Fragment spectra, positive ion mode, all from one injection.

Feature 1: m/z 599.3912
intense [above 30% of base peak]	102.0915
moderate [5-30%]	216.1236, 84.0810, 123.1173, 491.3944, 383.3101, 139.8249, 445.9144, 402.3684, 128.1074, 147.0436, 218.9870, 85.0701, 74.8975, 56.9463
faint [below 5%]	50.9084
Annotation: Fragments with one fitting formula: 128.1074 C7H14NO+, 123.1173 C9H15+, 102.0915 C5H12NO+, 84.0810 C5H10N+. No confident formula. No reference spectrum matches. Retention time: 2.5 min.

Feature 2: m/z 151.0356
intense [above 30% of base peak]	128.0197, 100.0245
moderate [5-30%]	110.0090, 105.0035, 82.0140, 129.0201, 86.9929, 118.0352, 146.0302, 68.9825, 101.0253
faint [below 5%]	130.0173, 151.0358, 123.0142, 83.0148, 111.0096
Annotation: Likely magnesium adduct ion: MgC5H7N2O2+. Confidence 0.79. Retention time: 2.8 min.

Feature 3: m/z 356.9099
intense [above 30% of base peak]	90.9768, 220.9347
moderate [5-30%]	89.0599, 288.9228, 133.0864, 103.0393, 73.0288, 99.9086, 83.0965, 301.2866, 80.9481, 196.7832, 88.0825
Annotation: Fragments with one fitting formula: 133.0864 C6H13O3+, 103.0393 C4H7O3+, 89.0599 C4H9O2+, 73.0288 C3H5O2+. Possible markers: 133.0864 (polyethylene glycol unit), 89.0599 (polyethylene glycol unit). No confident formula. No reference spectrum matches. Retention time: 2.9 min.

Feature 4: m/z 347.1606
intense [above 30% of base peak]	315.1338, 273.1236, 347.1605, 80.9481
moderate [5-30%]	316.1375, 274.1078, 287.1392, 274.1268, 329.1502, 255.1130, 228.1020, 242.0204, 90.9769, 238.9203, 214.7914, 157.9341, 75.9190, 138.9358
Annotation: Best ion formula, uncertain: C18H23N2O5+. This spectrum alone may not be enough to confirm it. Confidence 0.77. Retention time: 2.6 min.
Fragment ions: 228.1020 C14H14NO2+ | 255.1130 C15H15N2O2+ | 273.1236 C15H17N2O3+ | 274.1078 C15H16NO4+ | 287.1392 C16H19N2O3+ | 315.1338 C17H19N2O4+ | 329.1502 C18H21N2O4+ | 347.1605 C18H23N2O5+ precursor

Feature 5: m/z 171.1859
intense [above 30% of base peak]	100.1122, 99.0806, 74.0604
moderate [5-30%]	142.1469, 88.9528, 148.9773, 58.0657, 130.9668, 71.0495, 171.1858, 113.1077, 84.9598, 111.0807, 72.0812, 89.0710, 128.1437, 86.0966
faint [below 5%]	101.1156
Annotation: Likely formula C10H22N2 ([M+H]+, ion C10H23N2+). Much of the strong signal is not assigned to this ion. Retention time: 2.2 min.

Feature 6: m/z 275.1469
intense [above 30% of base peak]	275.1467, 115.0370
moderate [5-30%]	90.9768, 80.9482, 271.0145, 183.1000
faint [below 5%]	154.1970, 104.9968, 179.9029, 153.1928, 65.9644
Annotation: Likely 2,5,8,11,14-Pentaoxahexadecan-16-ol, COCCOCCOCCOCCOCCO (C11H24O6, [M+Na]+). Another ion of the same compound would help confirm this. Confidence 0.74. Retention time: 2.3 min.
Fragment ions: 115.0370 C3H8NaO3+ | 183.1000 C8H16NaO3+ | 275.1467 C11H24NaO6+ precursor

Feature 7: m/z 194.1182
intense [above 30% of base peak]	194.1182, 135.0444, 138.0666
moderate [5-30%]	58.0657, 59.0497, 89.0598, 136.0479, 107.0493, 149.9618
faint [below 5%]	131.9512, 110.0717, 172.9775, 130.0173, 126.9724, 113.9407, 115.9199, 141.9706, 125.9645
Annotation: Likely formula C11H15NO2 ([M+H]+, ion C11H16NO2+). Confidence 0.77. Retention time: 2.2 min.
Fragment ions: 58.0657 C3H8N+ | 59.0497 C3H7O+ | 107.0493 C7H7O+ | 135.0444 C8H7O2+ | 194.1182 C11H16NO2+ precursor

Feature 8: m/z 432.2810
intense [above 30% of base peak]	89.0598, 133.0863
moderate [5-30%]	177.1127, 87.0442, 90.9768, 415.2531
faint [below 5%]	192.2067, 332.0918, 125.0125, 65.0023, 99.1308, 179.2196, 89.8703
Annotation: Likely Nonaethylene glycol, OCCOCCOCCOCCOCCOCCOCCOCCOCCO (C18H38O10, [M+NH4]+). Likely class: Organooxygen compounds. Confidence 0.86. Retention time: 2.5 min.
Structure candidates for C18H38O10 [M+NH4]+, most likely first: Nonaethylene glycol, OCCOCCOCCOCCOCCOCCOCCOCCOCCO, p=0.86 | not listed, p=0.14
Fragment ions: 87.0442 C4H7O2+ | 89.0598 C4H9O2+ (*CCOCCO) | 133.0863 C6H13O3+ (*CCOCCOCCO) | 177.1127 C8H17O4+ (*CCOCCOCCOCCO)

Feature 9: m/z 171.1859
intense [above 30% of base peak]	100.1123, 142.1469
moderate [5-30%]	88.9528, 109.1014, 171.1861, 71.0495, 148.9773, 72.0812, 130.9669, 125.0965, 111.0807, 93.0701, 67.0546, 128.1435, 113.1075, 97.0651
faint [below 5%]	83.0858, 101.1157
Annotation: Likely formula C10H22N2 ([M+H]+, ion C10H23N2+). Confidence 0.86. Retention time: 2.5 min.
Structure candidates for C10H22N2 [M+H]+, most likely first: N,N,N',N'-tetraethylethene-1,2-diamine, CCN(C=CN(CC)CC)CC, p=0.17 | not listed, p=0.83
Fragment ions: 67.0546 C5H7+ | 72.0812 C4H10N+ | 83.0858 C6H11+ | 93.0701 C7H9+ | 100.1123 C6H14N+ | 113.1075 C6H13N2+ | 128.1435 C8H18N+ | 171.1861 C10H23N2+ precursor

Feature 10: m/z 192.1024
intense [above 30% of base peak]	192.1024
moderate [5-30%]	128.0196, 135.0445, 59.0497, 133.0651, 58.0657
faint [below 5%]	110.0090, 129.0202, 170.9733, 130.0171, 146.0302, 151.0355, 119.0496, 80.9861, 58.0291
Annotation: The ion is C11H14NO2+. Another ion of the same compound would help confirm this. Confidence 0.94. Retention time: 2.2 min.
Fragment ions: 58.0291 C2H4NO+ | 58.0657 C3H8N+ | 59.0497 C3H7O+ | 119.0496 C8H7O+ | 133.0651 C9H9O+ | 135.0445 C8H7O2+ | 192.1024 C11H14NO2+ precursor

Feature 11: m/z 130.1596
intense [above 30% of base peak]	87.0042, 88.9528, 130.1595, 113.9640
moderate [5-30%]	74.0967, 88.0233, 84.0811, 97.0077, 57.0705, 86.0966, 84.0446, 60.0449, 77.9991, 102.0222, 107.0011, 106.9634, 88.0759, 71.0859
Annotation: Best ion formula, uncertain: C8H20N+. This scan alone may not settle the call. Much of the strong signal is not assigned to this ion. Retention time: 2.8 min.

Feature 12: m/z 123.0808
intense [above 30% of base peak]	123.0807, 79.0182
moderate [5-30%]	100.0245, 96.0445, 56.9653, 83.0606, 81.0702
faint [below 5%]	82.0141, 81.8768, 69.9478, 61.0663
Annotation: Likely formula C8H10O ([M+H]+, ion C8H11O+). Retention time: 2.5 min.

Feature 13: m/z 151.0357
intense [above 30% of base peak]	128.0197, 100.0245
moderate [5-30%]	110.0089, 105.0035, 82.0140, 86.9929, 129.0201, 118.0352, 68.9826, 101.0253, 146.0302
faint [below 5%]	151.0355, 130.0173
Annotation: Likely magnesium adduct ion: MgC5H7N2O2+. Confidence 0.79. Retention time: 2.3 min.

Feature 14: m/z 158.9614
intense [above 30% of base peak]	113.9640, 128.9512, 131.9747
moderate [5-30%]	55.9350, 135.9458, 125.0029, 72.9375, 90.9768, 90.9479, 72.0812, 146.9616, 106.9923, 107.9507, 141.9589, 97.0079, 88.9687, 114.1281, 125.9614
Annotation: Reads as inorganic or metal-containing ion. Confidence 0.80. Retention time: 2.2 min.

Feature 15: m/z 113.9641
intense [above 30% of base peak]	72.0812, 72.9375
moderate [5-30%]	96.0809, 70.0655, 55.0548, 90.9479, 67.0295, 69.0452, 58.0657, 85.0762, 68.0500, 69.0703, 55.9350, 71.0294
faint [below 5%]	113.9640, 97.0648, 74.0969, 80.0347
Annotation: No confident formula. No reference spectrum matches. Retention time: 2.3 min.

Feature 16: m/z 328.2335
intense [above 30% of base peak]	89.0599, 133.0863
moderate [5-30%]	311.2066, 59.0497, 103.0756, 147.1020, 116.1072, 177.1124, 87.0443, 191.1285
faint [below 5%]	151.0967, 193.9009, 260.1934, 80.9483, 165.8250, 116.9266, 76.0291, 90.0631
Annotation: [M+NH4]+ of C14H30O7; best candidate, uncertain: COCCOCCOCCOCCOCCOCCOC. Likely class: Organooxygen compounds. Confidence 0.59. Retention time: 2.5 min.
Structure candidates for C14H30O7 [M+NH4]+, most likely first: COCCOCCOCCOCCOCCOCCOC, p=0.59 | not listed, p=0.41
Fragment ions: 59.0497 C3H7O+ | 87.0443 C4H7O2+ | 89.0599 C4H9O2+ | 103.0756 C5H11O2+ | 133.0863 C6H13O3+ | 147.1020 C7H15O3+ | 151.0967 C6H15O4+ | 177.1124 C8H17O4+ | 311.2066 C14H31O7+

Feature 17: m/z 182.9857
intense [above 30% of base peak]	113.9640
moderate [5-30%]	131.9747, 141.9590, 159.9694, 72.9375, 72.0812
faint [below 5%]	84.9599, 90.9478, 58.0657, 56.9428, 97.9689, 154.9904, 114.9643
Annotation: Reads as inorganic or metal-containing ion. Confidence 0.80. Retention time: 2.5 min.

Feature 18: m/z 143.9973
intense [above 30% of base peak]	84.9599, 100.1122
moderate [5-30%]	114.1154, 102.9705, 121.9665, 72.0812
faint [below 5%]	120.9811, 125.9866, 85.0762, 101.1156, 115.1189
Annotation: No confident formula. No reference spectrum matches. Retention time: 2.3 min.

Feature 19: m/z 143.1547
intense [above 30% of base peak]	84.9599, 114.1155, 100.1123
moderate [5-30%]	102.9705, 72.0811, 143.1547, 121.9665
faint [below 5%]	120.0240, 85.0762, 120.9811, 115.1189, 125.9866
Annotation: Likely formula C8H18N2 ([M+H]+, ion C8H19N2+). Much of the strong signal is not assigned to this ion. Retention time: 2.6 min.

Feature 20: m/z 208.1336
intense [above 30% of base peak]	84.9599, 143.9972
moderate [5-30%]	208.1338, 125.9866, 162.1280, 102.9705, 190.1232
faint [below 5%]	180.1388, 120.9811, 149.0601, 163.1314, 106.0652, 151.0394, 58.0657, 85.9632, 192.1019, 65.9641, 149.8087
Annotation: Best ion formula, uncertain: C12H18NO2+. This spectrum alone may not be enough to confirm it. Much of the strong signal is not assigned to this ion. Retention time: 2.5 min.

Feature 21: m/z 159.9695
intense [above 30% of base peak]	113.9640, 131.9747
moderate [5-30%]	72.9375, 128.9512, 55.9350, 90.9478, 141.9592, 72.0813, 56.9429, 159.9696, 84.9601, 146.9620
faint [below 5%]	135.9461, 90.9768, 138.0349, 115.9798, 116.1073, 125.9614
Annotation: Reads as inorganic or metal-containing ion. Confidence 0.80. Retention time: 2.4 min.

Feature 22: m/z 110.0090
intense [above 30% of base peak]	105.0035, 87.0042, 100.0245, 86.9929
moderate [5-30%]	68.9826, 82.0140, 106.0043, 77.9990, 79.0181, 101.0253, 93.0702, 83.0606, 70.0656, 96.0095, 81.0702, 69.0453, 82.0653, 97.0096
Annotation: Likely magnesium adduct ion: MgC3H4NO2+. Confidence 0.88. Retention time: 2.5 min.

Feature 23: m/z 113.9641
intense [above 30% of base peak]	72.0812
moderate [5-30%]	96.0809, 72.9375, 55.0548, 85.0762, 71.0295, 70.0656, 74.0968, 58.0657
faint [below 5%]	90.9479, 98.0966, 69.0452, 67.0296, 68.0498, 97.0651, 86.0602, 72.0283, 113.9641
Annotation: No confident formula. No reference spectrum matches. Retention time: 2.8 min.

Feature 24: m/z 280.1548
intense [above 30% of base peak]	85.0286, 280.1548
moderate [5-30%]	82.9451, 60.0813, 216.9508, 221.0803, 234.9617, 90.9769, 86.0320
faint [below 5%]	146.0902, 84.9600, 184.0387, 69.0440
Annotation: The ion is C15H22NO4+. This scan alone may not settle the call. Confidence 0.98. Retention time: 2.3 min.
Fragment ions: 60.0813 C3H10N+ | 85.0286 C4H5O2+ | 280.1548 C15H22NO4+ precursor

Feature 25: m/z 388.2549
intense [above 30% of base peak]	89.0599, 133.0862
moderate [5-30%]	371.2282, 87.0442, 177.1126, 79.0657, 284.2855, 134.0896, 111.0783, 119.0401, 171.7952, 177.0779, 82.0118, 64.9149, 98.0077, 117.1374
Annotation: Likely Octaethylene glycol, OCCOCCOCCOCCOCCOCCOCCOCCO (C16H34O9, [M+NH4]+). Likely class: Organooxygen compounds. This scan alone may not settle the call. Confidence 0.85. Retention time: 2.3 min.
Structure candidates for C16H34O9 [M+NH4]+, most likely first: Octaethylene glycol, OCCOCCOCCOCCOCCOCCOCCOCCO, p=0.85 | not listed, p=0.15
Fragment ions: 87.0442 C4H7O2+ | 89.0599 C4H9O2+ (*CCOCCO) | 133.0862 C6H13O3+ (*CCOCCOCCO) | 177.1126 C8H17O4+ (*CCOCCOCCOCCO) | 371.2282 C16H35O9+

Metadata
Organism or sample type: Homo sapiens
MS platform: Q Exactive
Study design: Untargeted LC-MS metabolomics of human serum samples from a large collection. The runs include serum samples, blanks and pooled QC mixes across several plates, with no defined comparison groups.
Material: serum
Dataset: U19 T1000 Serum Untargeted Metabolomics
Keywords: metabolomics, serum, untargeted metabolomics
